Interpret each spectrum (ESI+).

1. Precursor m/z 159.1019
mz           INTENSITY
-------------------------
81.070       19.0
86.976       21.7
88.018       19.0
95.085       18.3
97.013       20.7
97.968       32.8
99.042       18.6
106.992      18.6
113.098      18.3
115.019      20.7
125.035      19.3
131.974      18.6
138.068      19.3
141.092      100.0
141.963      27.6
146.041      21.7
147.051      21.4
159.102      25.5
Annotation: Composition C8H15O3+; not identified further. Some main peaks are unassigned, so the spectrum may be mixed. Eluted at 1.1 min.

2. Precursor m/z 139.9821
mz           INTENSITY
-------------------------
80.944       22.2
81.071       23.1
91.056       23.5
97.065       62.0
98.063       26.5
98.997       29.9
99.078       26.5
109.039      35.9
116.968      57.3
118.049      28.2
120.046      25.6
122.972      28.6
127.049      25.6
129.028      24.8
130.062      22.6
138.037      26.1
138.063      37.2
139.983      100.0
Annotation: Likely inorganic or metal-containing ion. A better scan would help confirm this. Eluted at 1.2 min.

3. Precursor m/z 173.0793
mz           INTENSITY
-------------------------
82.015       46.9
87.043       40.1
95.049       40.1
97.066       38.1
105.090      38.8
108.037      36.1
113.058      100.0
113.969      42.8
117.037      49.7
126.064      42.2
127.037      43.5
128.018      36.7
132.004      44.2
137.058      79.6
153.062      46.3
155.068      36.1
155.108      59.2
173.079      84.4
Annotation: Ion formula probably C8H13O4+. This spectrum alone may not be enough to confirm it. Some main peaks are unassigned, so the spectrum may be mixed. Eluted at 1.2 min.

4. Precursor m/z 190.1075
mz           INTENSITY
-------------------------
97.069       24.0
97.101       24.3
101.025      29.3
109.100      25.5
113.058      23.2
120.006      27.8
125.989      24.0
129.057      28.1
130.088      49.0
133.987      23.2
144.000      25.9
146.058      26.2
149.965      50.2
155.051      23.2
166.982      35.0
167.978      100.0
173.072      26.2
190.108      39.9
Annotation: Ion formula probably C8H16NO4+. A better scan would help confirm this. Some main peaks are unassigned, so the spectrum may be mixed. Eluted at 1.2 min.

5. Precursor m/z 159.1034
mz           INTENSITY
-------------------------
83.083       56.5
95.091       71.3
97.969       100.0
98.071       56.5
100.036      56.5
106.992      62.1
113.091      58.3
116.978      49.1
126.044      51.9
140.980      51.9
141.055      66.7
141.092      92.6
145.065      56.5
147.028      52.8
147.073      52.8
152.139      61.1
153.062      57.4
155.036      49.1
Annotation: Neutral losses: H2O to 141.092. Low-mass fragments fit 141.092 C8H13O2+. Eluted at 1.2 min.

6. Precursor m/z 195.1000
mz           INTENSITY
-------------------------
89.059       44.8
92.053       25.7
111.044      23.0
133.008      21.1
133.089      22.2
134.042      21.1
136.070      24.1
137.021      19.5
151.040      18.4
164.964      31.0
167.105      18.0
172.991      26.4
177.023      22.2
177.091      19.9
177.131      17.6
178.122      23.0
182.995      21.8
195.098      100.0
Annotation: Ion formula probably C9H16NaO3+. Another ion of the same compound would help confirm this. Some main peaks are unassigned, so the spectrum may be mixed. Eluted at 1.2 min.

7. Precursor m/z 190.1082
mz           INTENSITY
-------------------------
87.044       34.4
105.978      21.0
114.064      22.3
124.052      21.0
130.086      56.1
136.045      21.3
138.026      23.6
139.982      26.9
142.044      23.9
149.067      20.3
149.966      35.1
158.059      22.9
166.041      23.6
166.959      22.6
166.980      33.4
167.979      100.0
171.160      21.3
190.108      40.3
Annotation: Ion formula probably C8H16NO4+. Some main peaks are unassigned, so the spectrum may be mixed. Eluted at 1.2 min.

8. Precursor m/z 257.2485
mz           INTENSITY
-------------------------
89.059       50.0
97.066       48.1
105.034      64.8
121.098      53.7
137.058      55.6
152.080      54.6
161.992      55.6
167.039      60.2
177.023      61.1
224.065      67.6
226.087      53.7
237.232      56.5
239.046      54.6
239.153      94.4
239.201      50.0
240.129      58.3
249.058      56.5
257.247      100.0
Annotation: Ion formula probably C16H33O2+. A better scan would help confirm this. Some main peaks are unassigned, so the spectrum may be mixed. Eluted at 1.2 min.

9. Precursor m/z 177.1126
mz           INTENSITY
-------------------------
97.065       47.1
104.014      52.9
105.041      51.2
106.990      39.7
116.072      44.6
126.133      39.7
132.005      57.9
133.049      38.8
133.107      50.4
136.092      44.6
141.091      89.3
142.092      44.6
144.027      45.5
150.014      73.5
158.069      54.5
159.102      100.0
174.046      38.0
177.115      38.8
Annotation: Ion formula probably C8H17O4+. Some main peaks are unassigned, so the spectrum may be mixed. Eluted at 1.3 min.

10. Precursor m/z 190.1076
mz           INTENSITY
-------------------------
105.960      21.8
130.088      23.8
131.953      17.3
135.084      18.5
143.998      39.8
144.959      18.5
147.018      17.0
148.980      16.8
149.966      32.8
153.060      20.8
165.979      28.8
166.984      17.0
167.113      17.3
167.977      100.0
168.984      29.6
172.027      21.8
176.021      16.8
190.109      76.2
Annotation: Ion formula probably C8H16NO4+. A better scan would help confirm this. Some main peaks are unassigned, so the spectrum may be mixed. Eluted at 1.3 min.

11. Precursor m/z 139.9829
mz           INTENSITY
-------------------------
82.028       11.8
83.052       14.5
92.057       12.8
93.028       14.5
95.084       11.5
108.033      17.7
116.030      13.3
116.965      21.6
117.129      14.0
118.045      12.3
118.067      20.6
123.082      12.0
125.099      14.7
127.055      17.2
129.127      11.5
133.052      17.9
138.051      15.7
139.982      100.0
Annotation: Likely inorganic or metal-containing ion. A better scan would help confirm this. Eluted at 1.3 min.

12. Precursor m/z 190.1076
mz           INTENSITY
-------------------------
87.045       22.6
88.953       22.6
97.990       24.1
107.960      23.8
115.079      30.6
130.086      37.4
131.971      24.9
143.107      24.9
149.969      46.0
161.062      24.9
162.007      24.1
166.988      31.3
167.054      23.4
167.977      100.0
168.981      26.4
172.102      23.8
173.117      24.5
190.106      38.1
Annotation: Ion formula probably C8H16NO4+. Some main peaks are unassigned, so the spectrum may be mixed. Eluted at 1.4 min.

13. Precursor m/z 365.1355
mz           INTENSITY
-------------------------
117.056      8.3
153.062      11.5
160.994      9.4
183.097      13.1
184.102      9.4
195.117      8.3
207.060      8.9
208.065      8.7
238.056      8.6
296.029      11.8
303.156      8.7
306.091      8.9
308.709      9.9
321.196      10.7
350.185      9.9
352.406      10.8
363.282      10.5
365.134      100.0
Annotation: Composition C20H22NaO5+; not identified further. Another ion of the same compound would help confirm this. Eluted at 1.4 min.

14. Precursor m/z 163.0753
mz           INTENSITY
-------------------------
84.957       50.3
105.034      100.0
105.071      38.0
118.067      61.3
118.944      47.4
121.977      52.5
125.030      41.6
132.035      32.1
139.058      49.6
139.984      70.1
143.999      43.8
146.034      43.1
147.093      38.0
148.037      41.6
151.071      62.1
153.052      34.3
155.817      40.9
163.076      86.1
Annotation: Ion formula probably C10H11O2+. May be an in-source fragment. Some main peaks are unassigned, so the spectrum may be mixed. Eluted at 1.5 min.

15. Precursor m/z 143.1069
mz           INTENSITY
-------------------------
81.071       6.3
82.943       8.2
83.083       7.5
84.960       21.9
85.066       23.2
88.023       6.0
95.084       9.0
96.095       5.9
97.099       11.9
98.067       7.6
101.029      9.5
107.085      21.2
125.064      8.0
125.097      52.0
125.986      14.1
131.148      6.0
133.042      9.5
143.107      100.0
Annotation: Composition C8H15O2+; not identified further. Eluted at 1.5 min.

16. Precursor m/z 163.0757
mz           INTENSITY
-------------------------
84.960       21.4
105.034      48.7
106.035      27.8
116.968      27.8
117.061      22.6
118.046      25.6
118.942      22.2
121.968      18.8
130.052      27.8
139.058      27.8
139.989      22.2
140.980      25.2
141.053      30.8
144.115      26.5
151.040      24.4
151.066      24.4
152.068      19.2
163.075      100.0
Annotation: Ion formula probably C10H11O2+. Some main peaks are unassigned, so the spectrum may be mixed. Eluted at 1.5 min.

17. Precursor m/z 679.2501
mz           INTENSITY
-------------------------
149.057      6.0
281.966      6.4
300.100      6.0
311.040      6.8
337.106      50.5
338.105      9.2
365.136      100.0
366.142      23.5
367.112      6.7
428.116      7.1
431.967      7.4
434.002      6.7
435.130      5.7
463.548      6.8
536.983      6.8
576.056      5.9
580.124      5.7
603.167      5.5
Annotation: No annotation. Eluted at 1.5 min.

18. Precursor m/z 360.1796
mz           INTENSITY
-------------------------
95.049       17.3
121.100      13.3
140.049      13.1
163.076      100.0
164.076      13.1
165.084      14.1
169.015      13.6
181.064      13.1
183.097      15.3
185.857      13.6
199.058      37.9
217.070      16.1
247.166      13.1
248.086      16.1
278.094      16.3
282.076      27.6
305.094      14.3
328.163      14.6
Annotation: Composition C20H26NO5+; not identified further. A better scan would help confirm this. Some main peaks are unassigned, so the spectrum may be mixed. Eluted at 1.6 min.

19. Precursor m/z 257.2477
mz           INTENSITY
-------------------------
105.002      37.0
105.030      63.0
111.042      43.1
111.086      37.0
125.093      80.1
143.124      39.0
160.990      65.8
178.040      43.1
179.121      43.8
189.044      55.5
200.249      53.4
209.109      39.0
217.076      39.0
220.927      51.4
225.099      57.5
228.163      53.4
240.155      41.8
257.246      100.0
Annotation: Ion formula probably C16H33O2+. A better scan would help confirm this. Some main peaks are unassigned, so the spectrum may be mixed. Eluted at 1.6 min.

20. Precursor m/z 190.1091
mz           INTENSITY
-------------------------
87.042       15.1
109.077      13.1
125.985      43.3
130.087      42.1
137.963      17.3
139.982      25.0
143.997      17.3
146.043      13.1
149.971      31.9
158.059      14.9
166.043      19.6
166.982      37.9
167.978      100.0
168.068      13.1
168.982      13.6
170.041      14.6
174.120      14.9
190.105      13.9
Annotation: Ion formula probably C8H16NO4+. A better scan would help confirm this. Some main peaks are unassigned, so the spectrum may be mixed. Eluted at 1.6 min.

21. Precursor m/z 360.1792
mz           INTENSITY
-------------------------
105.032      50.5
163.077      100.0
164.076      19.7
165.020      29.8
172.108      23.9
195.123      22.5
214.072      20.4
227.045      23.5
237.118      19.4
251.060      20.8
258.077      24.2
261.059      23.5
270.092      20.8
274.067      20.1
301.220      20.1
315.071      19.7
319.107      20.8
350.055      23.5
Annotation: Ion formula probably C20H26NO5+. A better scan would help confirm this. Some main peaks are unassigned, so the spectrum may be mixed. Eluted at 1.6 min.

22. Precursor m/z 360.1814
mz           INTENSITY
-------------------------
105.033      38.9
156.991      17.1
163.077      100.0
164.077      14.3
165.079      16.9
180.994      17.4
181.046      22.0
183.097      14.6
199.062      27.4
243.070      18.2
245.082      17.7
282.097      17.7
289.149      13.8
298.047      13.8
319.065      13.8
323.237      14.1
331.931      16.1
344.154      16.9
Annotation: Ion formula probably C20H26NO5+. Some main peaks are unassigned, so the spectrum may be mixed. Eluted at 1.6 min.

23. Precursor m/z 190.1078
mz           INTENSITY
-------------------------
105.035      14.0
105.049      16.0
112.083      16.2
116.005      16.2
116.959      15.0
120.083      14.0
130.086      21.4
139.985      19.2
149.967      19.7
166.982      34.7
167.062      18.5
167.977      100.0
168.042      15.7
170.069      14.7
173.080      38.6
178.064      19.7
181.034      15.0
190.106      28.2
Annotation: Ion formula probably C8H16NO4+. Some main peaks are unassigned, so the spectrum may be mixed. Eluted at 1.6 min.

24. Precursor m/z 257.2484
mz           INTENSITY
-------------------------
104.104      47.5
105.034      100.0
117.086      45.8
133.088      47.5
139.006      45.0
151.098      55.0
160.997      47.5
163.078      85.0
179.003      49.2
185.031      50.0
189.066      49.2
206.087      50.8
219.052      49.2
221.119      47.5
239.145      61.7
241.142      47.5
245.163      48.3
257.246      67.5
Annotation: Ion formula probably C16H33O2+. A better scan would help confirm this. Some main peaks are unassigned, so the spectrum may be mixed. Eluted at 1.6 min.

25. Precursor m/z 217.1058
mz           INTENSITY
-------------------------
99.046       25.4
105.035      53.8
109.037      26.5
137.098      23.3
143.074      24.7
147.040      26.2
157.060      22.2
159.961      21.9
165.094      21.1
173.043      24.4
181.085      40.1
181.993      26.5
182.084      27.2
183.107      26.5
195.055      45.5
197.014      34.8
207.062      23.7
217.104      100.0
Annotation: Neutral losses: 2 H2O to 181.085. Eluted at 1.7 min.

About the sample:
Source: Homo sapiens
Mass spectrometer: maXis (Bruker Daltonics maXis series)
Study design: Human stool samples were profiled to compare high and low biomass swab and extraction approaches by LC-MS/MS. Runs include a dilution series of a stool sample and plate-based swab extractions.
Preparation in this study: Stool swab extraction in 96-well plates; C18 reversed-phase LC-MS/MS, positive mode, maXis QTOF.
Material: human stool
Study: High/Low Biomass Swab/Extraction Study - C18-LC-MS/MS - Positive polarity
